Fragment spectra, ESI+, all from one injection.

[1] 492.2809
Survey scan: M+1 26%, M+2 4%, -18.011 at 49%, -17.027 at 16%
97.065:100[C6H9O+] 492.282:90[precursor] 99.044:65[C5H7O2+] 113.059:45[C6H9O2+] 95.085:39[C7H11+] 115.075:39[C6H11O2+] 101.059:31[C5H9O2+] 123.080:29 111.080:28[C7H11O+] 95.049:25[C6H7O+] 71.049:24[C4H7O+] 57.034:24[C3H5O+] 157.085:22[C8H13O3+] 301.002:20 93.070:18[C7H9+] 67.054:18[C5H7+] 121.101:16 169.086:15[C9H13O3+]
Ion formula probably C23H42NO10+. A better scan would help confirm this. (p = 0.76). Elutes at 1.1 min. Energy setting: 32.

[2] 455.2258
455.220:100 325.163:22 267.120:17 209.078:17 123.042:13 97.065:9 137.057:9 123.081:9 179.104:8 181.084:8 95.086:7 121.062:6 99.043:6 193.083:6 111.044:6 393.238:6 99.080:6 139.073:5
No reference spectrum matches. Formula candidates: C21H36NaO9+, score 0.15. Low-mass fragments fit 95.086 C7H11+. The spectrum may be mixed. Elutes at 1.1 min. Energy setting: 32.

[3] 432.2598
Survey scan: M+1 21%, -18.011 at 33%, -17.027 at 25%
97.065:100[C6H9O+] 99.044:72[C5H7O2+] 123.080:72 111.080:54[C7H11O+] 113.059:45[C6H9O2+] 109.064:45[C7H9O+] 95.085:38[C7H11+] 101.059:36[C5H9O2+] 214.831:36 169.085:36[C9H13O3+] 432.264:35 119.085:30[C9H11+] 115.075:28[C6H11O2+] 157.086:26[C8H13O3+] 137.095:25[C9H13O+] 171.101:24[C9H15O3+] 153.090:23[C9H13O2+] 415.246:23
Ion C21H38NO8+, likely [M+NH4]+ of C21H34O8; structure open. (p = 0.77). Elutes at 1.1 min. Energy setting: 32.

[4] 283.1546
283.153:100[precursor] 123.080:90 97.065:74[C6H9O+] 95.085:65[C7H11+] 109.101:50[C8H13+] 113.059:49[C6H9O2+] 109.064:46[C7H9O+] 265.143:45[C15H21O4+] 137.095:44[C9H13O+] 111.044:43[C6H7O2+] 69.070:40[C5H9+] 139.075:39[C8H11O2+] 111.080:39[C7H11O+] 121.101:36 265.215:34 135.116:33[C10H15+] 247.169:32 179.106:31[C11H15O2+]
Ion C15H23O5+, likely [M+H]+ of C15H22O5; structure open. (p = 0.77) The spectrum may be mixed. Elutes at 1.1 min. Energy setting: 32.

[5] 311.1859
123.080:100 311.184:97[precursor] 109.101:72[C8H13+] 97.064:65[C6H9O+] 69.070:64[C5H9+] 95.085:62[C7H11+] 293.211:57 121.101:48 113.060:38[C6H9O2+] 83.085:37[C6H11+] 123.117:35 81.070:35[C6H9+] 99.044:33[C5H7O2+] 107.085:32[C8H11+] 123.042:32 111.080:31[C7H11O+] 125.096:30[C8H13O+] 93.070:26[C7H9+]
Ion formula probably C17H27O5+. (p = 0.84) The spectrum may be mixed. Elutes at 1.1 min. Energy setting: 32.

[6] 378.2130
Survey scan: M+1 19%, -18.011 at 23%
378.211:100[precursor] 99.044:40[C5H7O2+] 97.065:38[C6H9O+] 57.034:23[C3H5O+] 113.060:22[C6H9O2+] 85.065:21[C5H9O+] 101.060:21[C5H9O2+] 115.075:19[C6H11O2+] 71.049:19[C4H7O+] 55.054:16[C4H7+] 111.080:14[C7H11O+] 123.080:13 141.091:13[C8H13O2+] 59.049:12[C3H7O+] 67.054:10[C5H7+] 73.065:10[C4H9O+] 69.070:9[C5H9+] 131.070:9[C6H11O3+]
Ion C17H32NO8+, likely [M+NH4]+ of C17H28O8; structure open. A better scan would help confirm this. (p = 0.72). Elutes at 1.1 min. Energy setting: 32.
Possible structures for C17H28O8 [M+NH4]+ (probability): 0.16 C(OCC(COCC1CO1)(COCC1CO1)COCC1CO1)C1CO1; 0.84 not listed

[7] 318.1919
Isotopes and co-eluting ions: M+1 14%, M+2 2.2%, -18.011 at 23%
99.044:100[C5H7O2+] 97.065:95[C6H9O+] 318.190:72[precursor] 101.060:49[C5H9O2+] 115.075:45[C6H11O2+] 157.086:44[C8H13O3+] 113.059:42[C6H9O2+] 301.164:41[C15H25O6+] 123.080:29 95.085:27[C7H11+] 283.154:21[C15H23O5+] 109.065:20[C7H9O+] 137.096:19[C9H13O+] 111.080:19[C7H11O+] 69.070:16[C5H9+] 59.049:14[C3H7O+] 169.086:14[C9H13O3+] 55.054:13[C4H7+]
Ion C15H28NO6+, likely [M+NH4]+ of C15H24O6; structure open. (p = 0.86). Elutes at 1.2 min. Energy setting: 32.

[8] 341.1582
341.155:100[precursor] 97.065:32[C6H9O+] 209.078:22[C9H14NaO4+] 95.085:22[C7H11+] 109.101:20[C8H13+] 123.080:20 109.065:14[C7H9O+] 69.070:13[C5H9+] 137.096:13[C9H13O+] 113.060:12[C6H9O2+] 99.044:11[C5H7O2+] 121.101:11 101.060:11[C5H9O2+] 137.058:11[C6H10NaO2+] 111.080:10[C7H11O+] 123.041:10[C5H8NaO2+] 81.070:10[C6H9+] 93.070:9[C7H9+]
Ion C15H26NaO7+, likely [M+Na]+ of C15H26O7; structure open. A better scan would help confirm this. (p = 0.72) The spectrum may be mixed. Elutes at 1.2 min. Energy setting: 32.

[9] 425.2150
425.212:100[precursor] 123.042:22[C5H8NaO2+] 123.080:13 295.151:11[C14H24NaO5+] 97.065:10[C6H9O+] 300.992:9 181.083:9[C8H14NaO3+] 95.086:9[C7H11+] 137.057:8[C6H10NaO2+] 121.101:6 93.070:6[C7H9+] 109.101:6[C8H13+] 179.104:6[C9H16NaO2+] 195.099:6[C9H16NaO3+] 113.060:5[C6H9O2+] 69.070:5[C5H9+] 237.110:4[C11H18NaO4+] 253.139:4
Ion C20H34NaO8+, likely [M+Na]+ of C20H34O8; structure open. (p = 0.74) The spectrum may be mixed. Elutes at 1.2 min. Energy setting: 32.

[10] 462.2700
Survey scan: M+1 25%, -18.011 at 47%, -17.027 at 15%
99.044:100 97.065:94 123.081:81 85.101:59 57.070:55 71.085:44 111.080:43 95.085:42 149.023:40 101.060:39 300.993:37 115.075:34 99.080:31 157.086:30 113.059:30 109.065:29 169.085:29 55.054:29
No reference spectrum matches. Formula candidates: C22H40NO9+, score 0.57. Under C22H40NO9+: peaks explained: 169.085 C9H13O3+, 157.086 C8H13O3+, 149.023 C8H5O3+, 115.075 C6H11O2+, 113.059 C6H9O2+, 111.080 C7H11O+, 109.065 C7H9O+, 101.060 C5H9O2+, 99.080 C6H11O+, 99.044 C5H7O2+, 97.065 C6H9O+, 95.085 C7H11+, 85.101 C6H13+, 71.085 C5H11+, 57.070 C4H9+, 55.054 C4H7+. Elutes at 1.2 min. Energy setting: 32.

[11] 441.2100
123.041:100[C5H8NaO2+] 123.080:61 137.057:50[C6H10NaO2+] 181.084:42[C8H14NaO3+] 121.062:41[C6H10NaO+] 97.065:40[C6H9O+] 251.126:33 311.146:32[C14H24NaO6+] 217.205:30 197.079:28[C8H14NaO4+] 137.095:26[C9H13O+] 195.099:25[C9H16NaO3+] 69.070:25[C5H9+] 95.085:24[C7H11+] 113.059:24[C6H9O2+] 237.108:23[C11H18NaO4+] 211.094:22[C9H16NaO4+] 109.065:22[C7H9O+]
Ion C20H34NaO9+, likely [M+Na]+ of C20H34O9; structure open. This ion alone may not settle the call. (p = 0.73) The spectrum may be mixed. Elutes at 1.2 min. Energy setting: 32.

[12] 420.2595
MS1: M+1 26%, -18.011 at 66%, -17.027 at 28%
97.065:100[C6H9O+] 99.044:91[C5H7O2+] 123.080:49 113.059:40[C6H9O2+] 101.060:34[C5H9O2+] 115.075:31[C6H11O2+] 111.080:25[C7H11O+] 157.085:24[C8H13O3+] 69.070:22[C5H9+] 71.049:21[C4H7O+] 99.080:21[C6H11O+] 81.070:20[C6H9+] 121.101:19 55.054:19[C4H7+] 59.049:17[C3H7O+] 109.065:17[C7H9O+] 95.085:15[C7H11+] 214.868:15
Ion C20H38NO8+, likely [M+NH4]+ of C20H34O8; structure open. (p = 0.90). Elutes at 1.2 min. Energy setting: 32.

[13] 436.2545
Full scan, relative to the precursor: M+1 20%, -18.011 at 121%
99.044:100[C5H7O2+] 97.065:86[C6H9O+] 436.256:70[precursor] 113.060:56[C6H9O2+] 123.080:37 101.060:28[C5H9O2+] 157.086:25[C8H13O3+] 95.085:24[C7H11+] 67.054:23[C5H7+] 55.054:22[C4H7+] 70.065:22 57.034:21[C3H5O+] 71.049:21[C4H7O+] 111.080:21[C7H11O+] 69.070:19[C5H9+] 115.075:18[C6H11O2+] 59.049:17[C3H7O+] 141.090:17[C8H13O2+]
Ion formula probably C20H38NO9+. (p = 0.81). Elutes at 1.2 min. Energy setting: 32.

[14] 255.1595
111.044:100[C6H7O2+] 97.065:83[C6H9O+] 123.080:67 237.185:64 95.085:60[C7H11+] 167.106:54[C10H15O2+] 109.101:49[C8H13+] 99.044:47[C5H7O2+] 219.102:43 121.101:42 137.096:42[C9H13O+] 191.106:34[C12H15O2+] 101.060:34[C5H9O2+] 179.107:31[C11H15O2+] 237.112:31 107.085:29[C8H11+] 139.112:28[C9H15O+] 135.117:27[C10H15+]
Ion C14H23O4+, likely [M+H]+ of C14H22O4; structure open. (p = 0.77) The spectrum may be mixed. Elutes at 1.2 min. Energy setting: 32.

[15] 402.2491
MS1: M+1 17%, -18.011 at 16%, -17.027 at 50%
97.065:100[C6H9O+] 123.080:85 99.044:81[C5H7O2+] 356.352:71 113.059:54[C6H9O2+] 111.080:41[C7H11O+] 109.101:37[C8H13+] 95.085:35[C7H11+] 109.064:33[C7H9O+] 101.060:33[C5H9O2+] 141.091:31[C8H13O2+] 325.199:31[C18H29O5+] 81.070:30[C6H9+] 69.070:29[C5H9+] 402.252:28[precursor] 169.085:28[C9H13O3+] 139.075:27[C8H11O2+] 59.049:27[C3H7O+]
Ion formula probably C20H36NO7+. (p = 0.68). Elutes at 1.2 min. Energy setting: 32.

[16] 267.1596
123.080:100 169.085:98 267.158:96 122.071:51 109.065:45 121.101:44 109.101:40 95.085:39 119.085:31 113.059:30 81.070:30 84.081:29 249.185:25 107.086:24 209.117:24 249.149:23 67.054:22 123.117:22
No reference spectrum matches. No formula scored well. Low-mass fragments fit 119.085 C9H11+, 109.101 C8H13+, 107.086 C8H11+, 95.085 C7H11+, 84.081 C5H10N+, 81.070 C6H9+, 67.054 C5H7+. Possible markers: 84.081 (lysine or pipecolate immonium). The spectrum may be mixed. Elutes at 1.2 min. Energy setting: 32.

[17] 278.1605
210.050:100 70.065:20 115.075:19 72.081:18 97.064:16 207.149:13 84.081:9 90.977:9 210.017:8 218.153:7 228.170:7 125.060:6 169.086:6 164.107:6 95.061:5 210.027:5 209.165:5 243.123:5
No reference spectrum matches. No formula scored well. Low-mass fragments fit 95.061 C5H7N2+, 84.081 C5H10N+, 72.081 C4H10N+, 70.065 C4H8N+. Possible markers: 70.065 (proline immonium). The spectrum may be mixed. Elutes at 1.3 min. Energy setting: 32.

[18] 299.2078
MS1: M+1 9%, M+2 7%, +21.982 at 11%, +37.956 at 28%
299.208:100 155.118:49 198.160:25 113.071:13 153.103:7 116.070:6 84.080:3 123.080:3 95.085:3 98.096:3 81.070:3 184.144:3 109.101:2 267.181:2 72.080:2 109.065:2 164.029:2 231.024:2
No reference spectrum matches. Formula candidates: C14H27N4O3+, score 0.42. Low-mass fragments fit 153.103 C8H13N2O+, 116.070 C5H10NO2+, 113.071 C5H9N2O+, 109.101 C8H13+, 98.096 C6H12N+, 95.085 C7H11+, 84.080 C5H10N+, 81.070 C6H9+. Elutes at 1.3 min. Energy setting: 32.

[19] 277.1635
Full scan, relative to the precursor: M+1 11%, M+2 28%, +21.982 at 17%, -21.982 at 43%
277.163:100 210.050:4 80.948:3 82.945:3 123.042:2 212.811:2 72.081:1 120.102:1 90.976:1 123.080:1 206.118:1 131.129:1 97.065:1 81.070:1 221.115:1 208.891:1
Ion formula probably C12H22N4NaO2+. This ion alone may not settle the call. Elutes at 1.3 min. Energy setting: 32.

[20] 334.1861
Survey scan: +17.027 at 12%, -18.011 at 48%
97.065:100[C6H9O+] 101.060:61[C5H9O2+] 113.059:57[C6H9O2+] 214.128:46 115.075:38[C6H11O2+] 99.044:36[C5H7O2+] 169.085:35[C9H13O3+] 109.064:33[C7H9O+] 69.070:29[C5H9+] 111.080:28[C7H11O+] 263.176:28 123.080:27 81.070:26[C6H9+] 70.065:24 72.081:24 95.085:24[C7H11+] 300.993:21 55.054:20[C4H7+]
The ion is C15H28NO7+. A better scan would help confirm this. (p = 0.93). Elutes at 1.3 min. Energy setting: 32.

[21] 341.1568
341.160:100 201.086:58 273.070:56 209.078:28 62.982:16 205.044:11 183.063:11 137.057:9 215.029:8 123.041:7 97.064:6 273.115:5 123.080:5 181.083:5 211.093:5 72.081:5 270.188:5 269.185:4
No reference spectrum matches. No formula scored well. Low-mass fragments fit 72.081 C4H10N+. The spectrum may be mixed. Elutes at 1.3 min. Energy setting: 32.

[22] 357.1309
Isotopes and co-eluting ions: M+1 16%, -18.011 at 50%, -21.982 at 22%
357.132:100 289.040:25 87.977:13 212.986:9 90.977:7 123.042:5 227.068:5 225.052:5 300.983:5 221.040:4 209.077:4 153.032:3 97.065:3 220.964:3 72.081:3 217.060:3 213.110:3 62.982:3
The ion is C18H22NaO6+. A better scan would help confirm this. Elutes at 1.3 min. Energy setting: 32.

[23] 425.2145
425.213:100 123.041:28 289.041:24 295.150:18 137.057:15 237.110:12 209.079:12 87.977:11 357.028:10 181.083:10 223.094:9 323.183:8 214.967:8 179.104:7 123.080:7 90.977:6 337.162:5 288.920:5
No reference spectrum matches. No formula scored well. The spectrum may be mixed. Elutes at 1.4 min. Energy setting: 32.

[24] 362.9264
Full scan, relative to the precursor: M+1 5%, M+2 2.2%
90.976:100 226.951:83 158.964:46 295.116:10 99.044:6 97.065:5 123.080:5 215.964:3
Likely inorganic or metal-containing ion. (p = 0.80). Elutes at 1.4 min. Energy setting: 32.

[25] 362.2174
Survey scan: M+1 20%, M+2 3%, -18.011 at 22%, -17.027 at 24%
169.086:100[C9H13O3+] 97.065:79[C6H9O+] 345.154:76 90.976:67 109.065:62[C7H9O+] 99.044:61[C5H7O2+] 101.060:59[C5H9O2+] 123.080:59 226.951:51 113.060:39[C6H9O2+] 327.142:37 362.220:35[precursor] 158.964:33 345.193:31 183.101:30[C10H15O3+] 125.059:27[C7H9O2+] 111.080:27[C7H11O+] 111.044:25[C6H7O2+]
Ion formula probably C17H32NO7+. (p = 0.69). Elutes at 1.4 min. Energy setting: 32.

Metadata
Sample origin: Mus musculus
Mass spectrometer: Thermo Q Exactive HF hybrid Orbitrap
Medium: standard chow diet
Material: liver
Study: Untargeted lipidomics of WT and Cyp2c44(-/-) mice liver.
